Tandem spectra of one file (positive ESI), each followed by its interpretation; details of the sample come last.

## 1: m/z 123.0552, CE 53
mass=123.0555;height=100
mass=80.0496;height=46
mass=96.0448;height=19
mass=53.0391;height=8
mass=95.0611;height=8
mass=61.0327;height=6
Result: [M+H]+ of C6H6N2O, probably Nicotinamide, NC(=O)c1cccnc1. Class: Pyridines and derivatives. (p = 0.88). Observed at 28.3 min.
Chance of each structure for C6H6N2O [M+H]+: 88% Nicotinamide, NC(=O)c1cccnc1; 4% Isonicotinamide, NC(=O)c1ccncc1; 8% none of these
Peak formulas, by exact mass: 53.0391 C4H5+ (loss of C2H2N2O); 80.0496 C5H6N+ (loss of HNCO); 95.0611 C5H7N2+ (loss of CO); 96.0448 C5H6NO+ (loss of HCN); 123.0555 C6H7N2O+ precursor

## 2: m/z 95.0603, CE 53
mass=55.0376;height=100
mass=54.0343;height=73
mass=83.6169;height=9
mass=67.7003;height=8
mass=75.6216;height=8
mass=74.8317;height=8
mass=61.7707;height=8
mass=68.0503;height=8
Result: The ion is C5H7N2+. Possibly formed in the source. Much of the strong signal is not assigned to this ion. Observed at 28.3 min.

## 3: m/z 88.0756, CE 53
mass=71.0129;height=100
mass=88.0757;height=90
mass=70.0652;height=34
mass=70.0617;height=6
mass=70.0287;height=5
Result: Ion C4H10NO+, likely [M+H]+ of C4H9NO; structure open. The spectrum may be mixed. Observed at 28.3 min.

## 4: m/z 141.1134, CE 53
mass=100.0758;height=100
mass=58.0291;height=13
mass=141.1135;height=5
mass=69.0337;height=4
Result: Ion formula probably C6H13N4+. This scan alone may not settle the call. Observed at 28.4 min.

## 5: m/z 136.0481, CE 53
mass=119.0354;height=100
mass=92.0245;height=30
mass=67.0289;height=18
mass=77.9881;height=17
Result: The ion is C4H7N3NaO+. This ion alone may not settle the call. The spectrum may be mixed. Observed at 28.4 min.

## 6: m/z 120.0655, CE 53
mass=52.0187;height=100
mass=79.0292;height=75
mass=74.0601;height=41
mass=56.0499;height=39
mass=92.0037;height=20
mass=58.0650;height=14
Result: Ion C4H10NO3+, likely [M+H]+ of C4H9NO3; structure open. Class: Carboxylic acids and derivatives. (p = 0.85) The spectrum may be mixed. Observed at 28.4 min.
Chance of each structure for C4H9NO3 [M+H]+: 17% threonine, CC(O)C(N)C(=O)O; 5% Homoserine, NC(CCO)C(=O)O; 4% N-Methylserine, CNC(CO)C(=O)O; 4% 2-amino-2-hydroxybutanoic acid, CCC(N)(O)C(=O)O; 3% O=C(O)CNCCO; 67% none of these
Peak formulas, by exact mass: 52.0187 C3H2N+ (loss of CH8O3); 56.0499 C3H6N+ (loss of CH2O2 + H2O); 58.0650 C3H8N+ (loss of CH2O3); 74.0601 C3H8NO+ (loss of CH2O2)

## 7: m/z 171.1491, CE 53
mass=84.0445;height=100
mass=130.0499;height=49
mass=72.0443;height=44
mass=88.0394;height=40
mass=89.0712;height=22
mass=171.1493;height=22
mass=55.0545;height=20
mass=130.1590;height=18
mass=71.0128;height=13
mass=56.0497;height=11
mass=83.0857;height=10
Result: Ion C9H19N2O+, likely [M+H]+ of C9H18N2O; structure open. (p = 0.86). Observed at 28.4 min.
Chance of each structure for C9H18N2O [M+H]+: 38% 3-Cyclohexyl-1,1-dimethylurea, CN(C)C(=O)NC1CCCCC1; 4% N,N,4,4,6-pentamethyl-5,6-dihydro-1,3-oxazin-2-amine, CC1CC(C)(C)N=C(N(C)C)O1; 58% none of these
Peak formulas, by exact mass: 55.0545 C4H7+; 56.0497 C3H6N+; 72.0443 C3H6NO+ (loss of C6H13N); 83.0857 C6H11+ (loss of C3H8N2O); 84.0445 C4H6NO+ (loss of C5H13N); 89.0712 C3H9N2O+ (loss of C6H10); 171.1493 C9H19N2O+ precursor

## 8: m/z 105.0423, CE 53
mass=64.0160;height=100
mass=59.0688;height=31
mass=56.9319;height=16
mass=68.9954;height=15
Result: Ion formula probably C4H6N2Na+. (p = 0.62). Observed at 28.4 min.
Peak formulas, by exact mass: 64.0160 C2H3NNa+ (loss of C2H3N)

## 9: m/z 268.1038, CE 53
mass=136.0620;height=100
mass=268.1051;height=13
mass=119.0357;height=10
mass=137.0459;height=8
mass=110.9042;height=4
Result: [M+H]+ of C10H13N5O4, probably Adenosine, Nc1ncnc2c1ncn2C1OC(CO)C(O)C1O. Class: Purine nucleosides. (p = 0.84). Observed at 28.4 min.
Chance of each structure for C10H13N5O4 [M+H]+: 84% Adenosine, Nc1ncnc2c1ncn2C1OC(CO)C(O)C1O; 16% none of these
Peak formulas, by exact mass: 119.0357 C5H3N4+; 136.0620 C5H6N5+ protonated adenine; 137.0459 C5H5N4O+; 268.1051 C10H14N5O4+ precursor

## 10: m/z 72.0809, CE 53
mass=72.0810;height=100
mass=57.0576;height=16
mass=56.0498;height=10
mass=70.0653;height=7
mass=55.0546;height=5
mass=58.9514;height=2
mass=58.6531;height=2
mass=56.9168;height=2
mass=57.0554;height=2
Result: The ion is C4H10N+. Possibly formed in the source. (p = 1.00). Observed at 28.4 min.
Peak formulas, by exact mass: 55.0546 C4H7+ (loss of NH3); 56.0498 C3H6N+ (loss of CH4); 72.0810 C4H10N+ precursor

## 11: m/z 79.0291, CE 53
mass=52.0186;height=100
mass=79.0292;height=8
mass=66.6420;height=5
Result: Ion C4H3N2+, likely [M+H]+ of C4H2N2; structure open. This scan alone may not settle the call. (p = 0.90). Observed at 28.5 min.
Chance of each structure for C4H2N2 [M+H]+: 36% fumaronitrile, N#CC=CC#N; 64% none of these
Peak formulas, by exact mass: 52.0186 C3H2N+ (loss of HCN); 79.0292 C4H3N2+ precursor

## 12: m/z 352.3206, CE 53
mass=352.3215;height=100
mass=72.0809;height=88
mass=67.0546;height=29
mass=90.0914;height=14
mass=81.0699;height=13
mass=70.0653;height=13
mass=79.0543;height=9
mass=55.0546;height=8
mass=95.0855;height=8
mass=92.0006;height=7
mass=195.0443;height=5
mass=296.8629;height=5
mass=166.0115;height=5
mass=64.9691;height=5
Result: Tentatively 2-(dimethylamino)ethyl (9Z,12Z)-octadeca-9,12-dienoate, CCCCCC=CCC=CCCCCCCCC(=O)OCCN(C)C or a related isomer (C22H41NO2, [M+H]+). Class: Fatty Acyls. (p = 0.54). Observed at 28.5 min.
Chance of each structure for C22H41NO2 [M+H]+: 54% 2-(dimethylamino)ethyl (9Z,12Z)-octadeca-9,12-dienoate, CCCCCC=CCC=CCCCCCCCC(=O)OCCN(C)C; 5% N-(1-hydroxybutan-2-yl)octadeca-9,12-dienamide, CCCCCC=CCC=CCCCCCCCC(=O)NC(CC)CO; 41% none of these
Peak formulas, by exact mass: 55.0546 C4H7+; 67.0546 C5H7+; 70.0653 C4H8N+; 72.0809 C4H10N+; 79.0543 C6H7+; 81.0699 C6H9+; 90.0914 C4H12NO+; 95.0855 C7H11+; 352.3215 C22H42NO2+ precursor

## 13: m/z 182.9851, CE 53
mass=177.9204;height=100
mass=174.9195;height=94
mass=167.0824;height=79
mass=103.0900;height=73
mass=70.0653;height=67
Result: Reads as inorganic or metal-containing ion. This scan alone may not settle the call. (p = 0.78). Observed at 28.5 min.

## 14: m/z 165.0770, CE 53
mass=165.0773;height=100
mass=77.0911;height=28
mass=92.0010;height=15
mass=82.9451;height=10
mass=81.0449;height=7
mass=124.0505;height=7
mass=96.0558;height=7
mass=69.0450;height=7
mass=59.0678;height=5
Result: The ion is C7H9N4O+. This scan alone may not settle the call. Observed at 28.5 min.

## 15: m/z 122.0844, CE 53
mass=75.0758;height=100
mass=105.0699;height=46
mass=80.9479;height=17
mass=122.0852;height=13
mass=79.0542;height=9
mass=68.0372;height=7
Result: No confident match or formula. The spectrum may be mixed. Observed at 28.5 min.

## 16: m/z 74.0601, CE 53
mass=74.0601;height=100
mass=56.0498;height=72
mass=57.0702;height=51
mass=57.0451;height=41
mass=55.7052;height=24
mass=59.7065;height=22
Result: Ion C3H8NO+, likely [M+H]+ of C3H7NO; structure open. The spectrum may be mixed. Observed at 28.5 min.

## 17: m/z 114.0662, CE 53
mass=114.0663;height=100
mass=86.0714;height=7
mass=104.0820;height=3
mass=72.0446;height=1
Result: [M+H]+ of C4H7N3O, probably Creatinine, CN1CC(=O)NC1=N. (p = 0.71). Observed at 28.5 min.
Chance of each structure: 71% Creatinine, CN1CC(=O)NC1=N as [M+H]+; 5% Creatine, CN(CC(=O)O)C(=N)N as [M+H-H2O]+; 24% none of these
Peak formulas, by exact mass: 72.0446 C3H6NO+ (loss of CH2N2); 86.0714 C3H8N3+ (loss of CO); 114.0663 C4H8N3O+ precursor

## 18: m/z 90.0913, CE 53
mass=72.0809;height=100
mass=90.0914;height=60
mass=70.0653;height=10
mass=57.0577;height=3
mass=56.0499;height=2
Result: [M+H]+ of C4H11NO, probably Dimethylethanolamine, CN(C)CCO. Class: Organonitrogen compounds. (p = 0.77). Observed at 28.5 min.
Chance of each structure for C4H11NO [M+H]+: 77% Dimethylethanolamine, CN(C)CCO; 23% none of these
Peak formulas, by exact mass: 72.0809 C4H10N+ (loss of H2O); 90.0914 C4H12NO+ precursor

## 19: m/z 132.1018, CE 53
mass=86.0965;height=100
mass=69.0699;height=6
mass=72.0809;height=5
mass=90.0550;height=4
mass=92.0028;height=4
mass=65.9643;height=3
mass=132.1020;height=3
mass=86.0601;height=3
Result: Tentatively Leucine, CC(C)CC(N)C(=O)O or a related isomer (C6H13NO2, [M+H]+). Class: Carboxylic acids and derivatives. (p = 0.54). Observed at 28.5 min.
Chance of each structure for C6H13NO2 [M+H]+: 27% Leucine, CC(C)CC(N)C(=O)O; 9% Isoleucine, CCC(C)C(N)C(=O)O; 64% none of these
Peak formulas, by exact mass: 69.0699 C5H9+ (loss of CH5NO2); 72.0809 C4H10N+ (loss of C2H4O2); 86.0965 C5H12N+ (loss of CH2O2); 132.1020 C6H14NO2+ precursor

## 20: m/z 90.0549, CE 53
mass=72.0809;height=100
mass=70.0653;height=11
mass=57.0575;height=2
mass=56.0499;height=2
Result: The ion is C3H8NO2+. Much of the strong signal is not assigned to this ion. The spectrum may be mixed. Observed at 28.5 min.

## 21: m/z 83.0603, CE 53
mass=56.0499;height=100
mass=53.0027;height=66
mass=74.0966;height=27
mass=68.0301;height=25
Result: Ion C4H7N2+, likely [M+H]+ of C4H6N2; structure open. Much of the strong signal is not assigned to this ion. Observed at 28.6 min.

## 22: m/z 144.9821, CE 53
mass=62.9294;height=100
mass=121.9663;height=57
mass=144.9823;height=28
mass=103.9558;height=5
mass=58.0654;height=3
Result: Reads as inorganic or metal-containing ion. (p = 0.80). Observed at 28.6 min.

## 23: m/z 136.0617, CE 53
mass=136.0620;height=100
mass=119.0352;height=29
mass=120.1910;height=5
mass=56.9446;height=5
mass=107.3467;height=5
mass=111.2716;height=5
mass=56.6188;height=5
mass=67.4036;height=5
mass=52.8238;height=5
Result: The ion is C5H6N5+. This scan alone may not settle the call. Observed at 28.6 min.

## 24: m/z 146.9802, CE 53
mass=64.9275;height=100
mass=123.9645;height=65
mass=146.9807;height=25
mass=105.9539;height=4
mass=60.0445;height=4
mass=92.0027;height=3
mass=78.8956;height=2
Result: Reads as inorganic or metal-containing ion. (p = 0.80). Observed at 28.6 min.

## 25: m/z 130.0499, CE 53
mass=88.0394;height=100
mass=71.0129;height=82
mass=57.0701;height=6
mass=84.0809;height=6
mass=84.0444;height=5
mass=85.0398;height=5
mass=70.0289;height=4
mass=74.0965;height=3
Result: Ion C5H8NO3+, likely [M+H]+ of C5H7NO3; structure open. (p = 0.88) The spectrum may be mixed. Observed at 28.6 min.
Peak formulas, by exact mass: 70.0289 C3H4NO+ (loss of C2H4O2); 71.0129 C3H3O2+ (loss of C2H5NO); 84.0444 C4H6NO+ (loss of CH2O2); 88.0394 C3H6NO2+ (loss of C2H2O)

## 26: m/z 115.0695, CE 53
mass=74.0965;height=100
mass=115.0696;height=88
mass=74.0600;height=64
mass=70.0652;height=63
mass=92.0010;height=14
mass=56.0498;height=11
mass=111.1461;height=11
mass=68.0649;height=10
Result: The ion is C4H8N3O+. The selected precursor is its M+1 isotope peak. Observed at 28.6 min.

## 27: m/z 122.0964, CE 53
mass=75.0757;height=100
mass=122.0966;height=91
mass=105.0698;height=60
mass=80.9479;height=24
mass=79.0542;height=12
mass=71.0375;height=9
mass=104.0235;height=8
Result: The ion is C8H12N+. The spectrum may be mixed. Observed at 28.6 min.

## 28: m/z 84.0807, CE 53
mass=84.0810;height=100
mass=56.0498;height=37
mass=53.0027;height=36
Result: The ion is C5H10N+. This scan alone may not settle the call. (p = 0.98) The spectrum may be mixed. Observed at 28.7 min.
Chance of each structure for C5H11NO [M+H-H2O]+: 18% Isovaleramide, CC(C)CC(N)=O; 4% N-Butylformamide, CCCCNC=O; 78% none of these
Peak formulas, by exact mass: 56.0498 C3H6N+ (loss of C2H4); 84.0810 C5H10N+ precursor

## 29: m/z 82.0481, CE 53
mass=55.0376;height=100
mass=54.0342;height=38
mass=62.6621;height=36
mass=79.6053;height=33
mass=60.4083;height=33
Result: The ion is C4H5N2+. The selected precursor is its M+1 isotope peak. Observed at 28.7 min.

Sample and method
Mass spectrometer: Thermo Q Exactive Orbitrap
Sample: run type: blank
Dataset: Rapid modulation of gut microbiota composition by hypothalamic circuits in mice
